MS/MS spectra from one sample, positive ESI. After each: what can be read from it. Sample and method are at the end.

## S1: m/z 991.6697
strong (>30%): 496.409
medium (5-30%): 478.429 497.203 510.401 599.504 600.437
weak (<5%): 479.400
Ion formula C48H101N2O14P2+; adduct and structure open. This scan alone may not settle the call. RT 444 s.

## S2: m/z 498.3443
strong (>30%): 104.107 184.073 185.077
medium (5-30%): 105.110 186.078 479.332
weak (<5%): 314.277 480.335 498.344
Ion formula probably C24H51NO7P+. What was isolated is the M+2 isotope of that ion. RT 445 s.

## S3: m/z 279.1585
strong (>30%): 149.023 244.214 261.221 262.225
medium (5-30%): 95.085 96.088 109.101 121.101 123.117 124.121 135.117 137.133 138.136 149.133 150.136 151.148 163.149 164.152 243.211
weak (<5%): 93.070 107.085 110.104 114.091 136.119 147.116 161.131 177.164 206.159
Main product ions: 149.133 C11H17+, 149.023 C8H5O3+, 137.133 C10H17+, 123.117 C9H15+, 109.101 C8H13+, 95.085 C7H11+. Likely formula C16H22O4 ([M+H]+, ion C16H23O4+). RT 447 s.

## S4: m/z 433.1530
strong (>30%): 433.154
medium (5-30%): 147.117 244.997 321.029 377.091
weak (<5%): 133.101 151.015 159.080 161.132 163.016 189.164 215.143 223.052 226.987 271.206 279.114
Candidate ion formulas, none certain: C19H31O7P2+ (score 0.41, explains 96%); C24H27NaO4P+ (score 0.08, explains 100%). Mass differences fit C4H8 to 377.091. Low-mass fragments fit 161.132 C12H17+, 147.117 C11H15+. RT 448 s.

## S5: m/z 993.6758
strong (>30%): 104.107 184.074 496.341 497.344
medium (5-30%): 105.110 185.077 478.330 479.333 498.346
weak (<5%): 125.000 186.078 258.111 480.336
Ion formula probably C48H101N2O14P2+. What was isolated is the M+2 isotope of that ion. RT 449 s.

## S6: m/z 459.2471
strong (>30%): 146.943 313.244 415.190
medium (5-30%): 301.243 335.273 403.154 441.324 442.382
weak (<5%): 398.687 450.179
Ion formula probably C21H41NaO7P+. This scan alone may not settle the call. RT 453 s.

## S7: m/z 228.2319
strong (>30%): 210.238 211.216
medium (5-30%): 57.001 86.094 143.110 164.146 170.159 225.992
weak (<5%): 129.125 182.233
Ion formula probably C14H30NO+. Much of the strong signal is not assigned to this ion. RT 457 s.

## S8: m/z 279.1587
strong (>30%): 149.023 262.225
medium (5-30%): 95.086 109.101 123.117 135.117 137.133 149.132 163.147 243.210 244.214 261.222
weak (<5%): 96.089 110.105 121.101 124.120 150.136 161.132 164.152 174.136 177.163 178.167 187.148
Fragment formulas: 149.023 C8H5O3+, 123.117 C9H15+, 109.101 C8H13+, 95.086 C7H11+. Likely formula C16H22O4 ([M+H]+, ion C16H23O4+). RT 457 s.

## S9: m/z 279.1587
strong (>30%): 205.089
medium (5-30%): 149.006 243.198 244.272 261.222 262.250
Ion formula probably C16H23O4+. Much of the strong signal is not assigned to this ion. RT 458 s.

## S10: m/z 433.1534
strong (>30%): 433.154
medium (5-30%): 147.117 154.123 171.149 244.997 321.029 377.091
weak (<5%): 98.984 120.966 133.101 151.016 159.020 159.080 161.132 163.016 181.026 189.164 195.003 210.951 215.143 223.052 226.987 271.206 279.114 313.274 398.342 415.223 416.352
Mass differences fit C4H8 to 377.091. Low-mass fragments fit 171.149 C9H19N2O+, 161.132 C12H17+, 154.123 C9H16NO+, 147.117 C11H15+. RT 459 s.

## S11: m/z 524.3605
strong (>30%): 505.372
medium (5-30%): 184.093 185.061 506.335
Ion formula C26H53NO7P+; adduct and structure open. What was isolated is the M+2 isotope of that ion. RT 461 s.

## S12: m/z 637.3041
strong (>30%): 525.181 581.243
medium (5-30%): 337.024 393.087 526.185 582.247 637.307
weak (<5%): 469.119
Ion formula probably C33H51O8P2+. RT 465 s.
Structure candidates for C33H50O8P2 [M+H]+, most likely first: CC(C)(C)c1ccc(OP2(=O)OCC3(CO2)COP(=O)(Oc2ccc(C(C)(C)C)cc2C(C)(C)C)OC3)c(C(C)(C)C)c1 0.47; other 0.53

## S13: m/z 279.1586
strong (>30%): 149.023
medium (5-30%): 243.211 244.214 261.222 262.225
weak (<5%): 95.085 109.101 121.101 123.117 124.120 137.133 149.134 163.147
[M+H]+ of C16H22O4; probably Dibutyl phthalate, CCCCOC(=O)c1ccccc1C(=O)OCCCC or a near isomer. This scan alone may not settle the call. RT 466 s.
Structure candidates for C16H22O4 [M+H]+, most likely first: Dibutyl phthalate, CCCCOC(=O)c1ccccc1C(=O)OCCCC 0.73; Diisobutyl phthalate, CC(C)COC(=O)c1ccccc1C(=O)OCC(C)C 0.10; other 0.17

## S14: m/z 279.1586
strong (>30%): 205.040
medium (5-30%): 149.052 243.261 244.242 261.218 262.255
Ion formula probably C16H23O4+. This scan alone may not settle the call. Much of the strong signal is not assigned to this ion. RT 467 s.

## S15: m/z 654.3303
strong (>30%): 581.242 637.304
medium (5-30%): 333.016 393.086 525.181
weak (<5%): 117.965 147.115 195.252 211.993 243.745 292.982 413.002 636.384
Ion formula probably C33H54NO8P2+. RT 475 s.
Structure candidates for C33H50O8P2 [M+NH4]+, most likely first: CC(C)(C)c1ccc(OP2(=O)OCC3(CO2)COP(=O)(Oc2ccc(C(C)(C)C)cc2C(C)(C)C)OC3)c(C(C)(C)C)c1 0.33; other 0.67

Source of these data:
Species: Homo sapiens
Material: plasma
Method: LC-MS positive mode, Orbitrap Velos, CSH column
Extract: modified Folch chloroform/methanol
Dataset: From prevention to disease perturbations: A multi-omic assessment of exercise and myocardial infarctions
